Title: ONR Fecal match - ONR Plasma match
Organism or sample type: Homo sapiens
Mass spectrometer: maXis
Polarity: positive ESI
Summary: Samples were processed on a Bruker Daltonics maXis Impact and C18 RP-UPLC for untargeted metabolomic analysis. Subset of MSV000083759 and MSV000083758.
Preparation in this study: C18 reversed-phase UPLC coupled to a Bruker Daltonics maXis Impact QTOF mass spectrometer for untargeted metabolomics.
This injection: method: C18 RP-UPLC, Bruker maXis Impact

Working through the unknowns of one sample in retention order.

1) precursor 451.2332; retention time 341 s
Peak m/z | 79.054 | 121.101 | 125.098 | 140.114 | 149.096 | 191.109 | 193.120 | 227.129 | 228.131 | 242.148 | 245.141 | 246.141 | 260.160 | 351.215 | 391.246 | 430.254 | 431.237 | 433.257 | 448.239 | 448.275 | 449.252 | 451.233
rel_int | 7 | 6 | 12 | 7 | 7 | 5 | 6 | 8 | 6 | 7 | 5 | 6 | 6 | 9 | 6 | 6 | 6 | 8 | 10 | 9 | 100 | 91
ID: Ion formula C22H36NaO8+; adduct and structure open. This ion alone may not settle the call.

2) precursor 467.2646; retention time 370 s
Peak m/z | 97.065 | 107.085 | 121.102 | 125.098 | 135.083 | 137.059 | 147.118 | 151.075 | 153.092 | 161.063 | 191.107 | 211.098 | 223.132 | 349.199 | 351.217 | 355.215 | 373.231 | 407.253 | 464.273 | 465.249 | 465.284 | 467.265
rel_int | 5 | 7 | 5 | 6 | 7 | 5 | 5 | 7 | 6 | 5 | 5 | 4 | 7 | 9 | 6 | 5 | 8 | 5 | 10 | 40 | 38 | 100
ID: Ion formula probably C25H39O8+.

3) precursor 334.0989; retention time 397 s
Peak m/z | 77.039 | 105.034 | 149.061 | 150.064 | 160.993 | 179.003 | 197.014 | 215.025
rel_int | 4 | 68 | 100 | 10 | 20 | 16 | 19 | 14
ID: No annotation.

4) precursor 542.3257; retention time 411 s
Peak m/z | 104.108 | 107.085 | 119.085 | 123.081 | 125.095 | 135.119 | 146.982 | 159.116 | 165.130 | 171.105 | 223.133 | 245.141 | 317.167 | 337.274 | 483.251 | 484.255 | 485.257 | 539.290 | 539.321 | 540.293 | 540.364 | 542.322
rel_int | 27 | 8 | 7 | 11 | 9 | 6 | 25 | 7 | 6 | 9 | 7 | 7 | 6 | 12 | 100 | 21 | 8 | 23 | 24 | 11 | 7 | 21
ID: Probably LPC 18:2, C26H50NO7P, as [M+Na]+. This ion alone may not settle the call. Estimated probability 0.80.
Fragment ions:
- m/z 542.322 C26H50NNaO7P+ precursor
- m/z 483.251 C23H41NaO7P+
- m/z 165.130 C11H17O+
- m/z 146.982 C2H5NaO4P+
- m/z 135.119 C10H15+
- m/z 123.081 C8H11O+
- m/z 104.108 C5H14NO+

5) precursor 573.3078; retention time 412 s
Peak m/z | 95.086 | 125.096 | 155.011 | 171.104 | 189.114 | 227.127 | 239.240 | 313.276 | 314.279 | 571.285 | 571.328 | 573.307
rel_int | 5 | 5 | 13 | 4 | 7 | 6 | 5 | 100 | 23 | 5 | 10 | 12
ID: Probably LPI 16:0, C25H49O12P, as [M+H]+. Estimated probability 0.85.
Fragment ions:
- m/z 573.307 C25H50O12P+ precursor
- m/z 313.276 C19H37O3+
- m/z 239.240 C16H31O+
- m/z 227.127 C12H19O4+
- m/z 189.114 C9H17O4+
- m/z 171.104 C9H15O3+
- m/z 155.011 C3H8O5P+
- m/z 125.096 C8H13O+
- m/z 95.086 C7H11+

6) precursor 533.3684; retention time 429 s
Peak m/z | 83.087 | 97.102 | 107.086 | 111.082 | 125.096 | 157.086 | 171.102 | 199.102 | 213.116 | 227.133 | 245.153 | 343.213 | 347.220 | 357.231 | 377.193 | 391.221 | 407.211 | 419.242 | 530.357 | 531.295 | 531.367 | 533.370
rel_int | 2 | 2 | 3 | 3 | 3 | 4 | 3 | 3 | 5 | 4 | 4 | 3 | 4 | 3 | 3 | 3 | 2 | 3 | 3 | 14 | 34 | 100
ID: Low-mass fragments fit 97.102 C7H13+, 83.087 C6H11+.

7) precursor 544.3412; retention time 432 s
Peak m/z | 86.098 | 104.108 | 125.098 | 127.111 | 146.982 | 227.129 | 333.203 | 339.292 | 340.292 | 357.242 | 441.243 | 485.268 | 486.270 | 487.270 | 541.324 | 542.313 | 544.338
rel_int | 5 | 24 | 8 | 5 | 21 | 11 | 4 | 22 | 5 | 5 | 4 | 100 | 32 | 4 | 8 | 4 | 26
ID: A weak lead: LPC 18:1, C26H52NO7P, [M+Na]+. Estimated probability 0.56.
Fragment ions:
- m/z 544.338 C26H52NNaO7P+ precursor
- m/z 485.268 C23H43NaO7P+
- m/z 146.982 C2H5NaO4P+
- m/z 127.111 C8H15O+
- m/z 125.098 C8H13O+
- m/z 104.108 C5H14NO+
- m/z 86.098 C5H12N+

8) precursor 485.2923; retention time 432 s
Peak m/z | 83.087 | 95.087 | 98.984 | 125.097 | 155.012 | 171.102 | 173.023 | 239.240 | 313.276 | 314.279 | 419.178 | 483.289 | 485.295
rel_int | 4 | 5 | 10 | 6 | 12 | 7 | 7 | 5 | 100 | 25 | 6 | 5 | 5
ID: A weak lead: LPG 16:0, C22H45O9P, [M+H]+. A better scan would help confirm this. Estimated probability 0.61.
Fragment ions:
- m/z 313.276 C19H37O3+
- m/z 239.240 C16H31O+
- m/z 171.102 C9H15O3+
- m/z 125.097 C8H13O+
- m/z 98.984 H4O4P+
- m/z 95.087 C7H11+
- m/z 83.087 C6H11+

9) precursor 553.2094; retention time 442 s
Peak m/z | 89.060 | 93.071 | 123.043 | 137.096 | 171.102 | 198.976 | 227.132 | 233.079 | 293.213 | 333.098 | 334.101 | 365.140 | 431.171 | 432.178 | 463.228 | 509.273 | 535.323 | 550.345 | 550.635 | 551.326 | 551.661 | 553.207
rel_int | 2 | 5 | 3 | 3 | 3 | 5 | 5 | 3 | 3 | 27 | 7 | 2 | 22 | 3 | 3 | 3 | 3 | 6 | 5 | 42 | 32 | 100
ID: Low-mass fragments fit 93.071 C7H9+, 89.060 C4H9O2+.

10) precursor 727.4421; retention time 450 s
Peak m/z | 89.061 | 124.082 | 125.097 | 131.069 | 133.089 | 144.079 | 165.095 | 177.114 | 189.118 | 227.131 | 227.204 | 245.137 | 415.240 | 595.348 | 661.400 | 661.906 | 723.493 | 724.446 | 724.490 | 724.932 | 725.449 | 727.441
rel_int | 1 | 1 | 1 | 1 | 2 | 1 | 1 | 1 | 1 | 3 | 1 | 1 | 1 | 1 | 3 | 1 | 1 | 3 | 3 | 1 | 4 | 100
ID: Low-mass fragments fit 89.061 C4H9O2+.

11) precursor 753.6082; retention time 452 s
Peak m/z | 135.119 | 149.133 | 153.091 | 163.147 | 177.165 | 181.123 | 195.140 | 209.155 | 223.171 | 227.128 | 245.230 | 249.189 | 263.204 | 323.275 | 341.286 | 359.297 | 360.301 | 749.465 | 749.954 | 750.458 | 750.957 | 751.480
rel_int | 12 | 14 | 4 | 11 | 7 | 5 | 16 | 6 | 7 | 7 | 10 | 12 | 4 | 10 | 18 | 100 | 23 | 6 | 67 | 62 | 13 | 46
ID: Ion formula C48H81O6+; adduct and structure open.

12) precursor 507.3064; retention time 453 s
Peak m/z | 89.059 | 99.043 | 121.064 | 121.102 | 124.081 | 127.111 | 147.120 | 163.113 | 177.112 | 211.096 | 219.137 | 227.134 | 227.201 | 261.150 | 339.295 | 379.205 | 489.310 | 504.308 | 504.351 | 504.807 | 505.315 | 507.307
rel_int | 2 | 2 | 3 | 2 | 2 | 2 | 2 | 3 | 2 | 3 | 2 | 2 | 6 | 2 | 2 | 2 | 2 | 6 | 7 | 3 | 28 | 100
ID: Low-mass fragments fit 121.102 C9H13+, 89.059 C4H9O2+.

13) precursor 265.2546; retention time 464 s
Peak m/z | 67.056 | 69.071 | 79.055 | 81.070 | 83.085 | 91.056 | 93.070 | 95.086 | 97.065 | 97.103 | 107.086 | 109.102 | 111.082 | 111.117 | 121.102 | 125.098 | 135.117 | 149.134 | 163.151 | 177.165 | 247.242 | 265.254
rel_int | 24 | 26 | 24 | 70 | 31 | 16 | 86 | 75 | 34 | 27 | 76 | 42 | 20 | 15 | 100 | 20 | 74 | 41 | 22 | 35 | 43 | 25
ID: Ion formula C18H33O+; adduct and structure open. A better scan would help confirm this. Estimated probability 0.92.
Fragment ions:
- m/z 265.254 C18H33O+ precursor
- m/z 247.242 C18H31+
- m/z 177.165 C13H21+
- m/z 149.134 C11H17+
- m/z 135.117 C10H15+
- m/z 125.098 C8H13O+
- m/z 121.102 C9H13+
- m/z 111.117 C8H15+
- m/z 111.082 C7H11O+
- m/z 109.102 C8H13+
- m/z 107.086 C8H11+
- m/z 97.103 C7H13+
- m/z 97.065 C6H9O+
- m/z 95.086 C7H11+
- m/z 93.070 C7H9+
- m/z 91.056 C7H7+
- m/z 83.085 C6H11+
- m/z 81.070 C6H9+
- m/z 79.055 C6H7+
- m/z 69.071 C5H9+
- m/z 67.056 C5H7+

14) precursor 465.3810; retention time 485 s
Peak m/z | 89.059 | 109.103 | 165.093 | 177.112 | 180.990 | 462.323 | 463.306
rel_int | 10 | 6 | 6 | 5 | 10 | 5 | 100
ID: Low-mass fragments fit 109.103 C8H13+, 89.059 C4H9O2+.

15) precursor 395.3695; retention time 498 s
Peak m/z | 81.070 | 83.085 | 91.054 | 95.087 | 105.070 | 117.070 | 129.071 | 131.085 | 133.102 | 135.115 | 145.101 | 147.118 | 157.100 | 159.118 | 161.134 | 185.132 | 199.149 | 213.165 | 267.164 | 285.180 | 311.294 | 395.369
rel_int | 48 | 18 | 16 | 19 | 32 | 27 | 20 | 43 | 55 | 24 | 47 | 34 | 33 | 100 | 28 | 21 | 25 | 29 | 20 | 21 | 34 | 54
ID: Ranked ion formulas (unconfirmed): C29H47+ 0.51; C24H47N2O2+ 0.09. Under C29H47+: fragment formulas: 213.165 C16H21+, 199.149 C15H19+, 185.132 C14H17+, 161.134 C12H17+, 159.118 C12H15+, 147.118 C11H15+, 145.101 C11H13+, 133.102 C10H13+, 131.085 C10H11+, 129.071 C10H9+, 117.070 C9H9+, 105.070 C8H9+, 95.087 C7H11+, 91.054 C7H7+, 83.085 C6H11+, 81.070 C6H9+.

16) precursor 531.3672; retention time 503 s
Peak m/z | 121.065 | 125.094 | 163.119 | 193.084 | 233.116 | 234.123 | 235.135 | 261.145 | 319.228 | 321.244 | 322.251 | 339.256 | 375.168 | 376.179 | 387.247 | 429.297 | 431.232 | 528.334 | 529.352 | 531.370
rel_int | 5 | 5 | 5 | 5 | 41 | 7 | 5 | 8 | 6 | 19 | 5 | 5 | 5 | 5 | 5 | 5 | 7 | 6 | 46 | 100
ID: Ion C30H52NaO6+, likely [M+Na]+ of C30H52O6; structure open. Estimated probability 0.78.
Fragment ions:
- m/z 531.370 C30H52NaO6+ precursor
- m/z 429.297 C25H42NaO4+
- m/z 339.256 C20H35O4+
- m/z 261.145 C14H22NaO3+
- m/z 235.135 C14H19O3+
- m/z 193.084 C9H14NaO3+
- m/z 125.094 C6H14NaO+
- m/z 121.065 C8H9O+

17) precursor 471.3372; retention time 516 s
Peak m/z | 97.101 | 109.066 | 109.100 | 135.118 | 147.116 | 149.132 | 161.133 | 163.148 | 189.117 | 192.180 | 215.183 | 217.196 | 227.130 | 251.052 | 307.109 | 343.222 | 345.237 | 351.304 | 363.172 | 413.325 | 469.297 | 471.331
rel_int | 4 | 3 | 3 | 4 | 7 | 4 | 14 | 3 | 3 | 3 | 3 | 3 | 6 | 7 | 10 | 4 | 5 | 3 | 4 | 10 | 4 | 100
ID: Low-mass fragments fit 135.118 C10H15+, 97.101 C7H13+.

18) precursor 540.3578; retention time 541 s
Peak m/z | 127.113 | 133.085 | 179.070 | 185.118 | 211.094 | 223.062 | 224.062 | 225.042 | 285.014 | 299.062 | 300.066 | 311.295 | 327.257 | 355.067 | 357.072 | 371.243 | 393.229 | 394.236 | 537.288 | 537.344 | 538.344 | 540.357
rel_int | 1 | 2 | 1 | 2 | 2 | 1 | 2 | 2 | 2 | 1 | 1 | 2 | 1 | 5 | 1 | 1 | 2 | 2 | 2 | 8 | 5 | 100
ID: Unknown.

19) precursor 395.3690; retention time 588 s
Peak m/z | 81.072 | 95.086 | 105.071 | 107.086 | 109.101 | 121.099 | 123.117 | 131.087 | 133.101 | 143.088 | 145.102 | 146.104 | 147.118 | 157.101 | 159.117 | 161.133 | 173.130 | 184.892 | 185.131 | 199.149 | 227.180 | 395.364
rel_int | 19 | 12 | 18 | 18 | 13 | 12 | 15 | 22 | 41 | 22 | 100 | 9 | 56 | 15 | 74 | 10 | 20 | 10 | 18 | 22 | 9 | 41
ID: Ion C29H47+, likely [M+H-2H2O]+ of C29H50O2; structure open. Likely class: Steroids and steroid derivatives. Estimated probability 0.88.
Chance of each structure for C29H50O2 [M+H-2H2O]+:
- Ikshusterol, CCC(CCC(C)C1CCC2C3C(O)C=C4CC(O)CCC4(C)C3CCC12C)C(C)C, p=14%
- something else, p=86%
Fragment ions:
- m/z 227.180 C17H23+
- m/z 199.149 C15H19+
- m/z 185.131 C14H17+
- m/z 161.133 C12H17+
- m/z 159.117 C12H15+
- m/z 157.101 C12H13+
- m/z 147.118 C11H15+
- m/z 145.102 C11H13+
- m/z 143.088 C11H11+
- m/z 133.101 C10H13+
- m/z 131.087 C10H11+
- m/z 123.117 C9H15+
- m/z 109.101 C8H13+
- m/z 107.086 C8H11+
- m/z 105.071 C8H9+
- m/z 95.086 C7H11+
- m/z 81.072 C6H9+
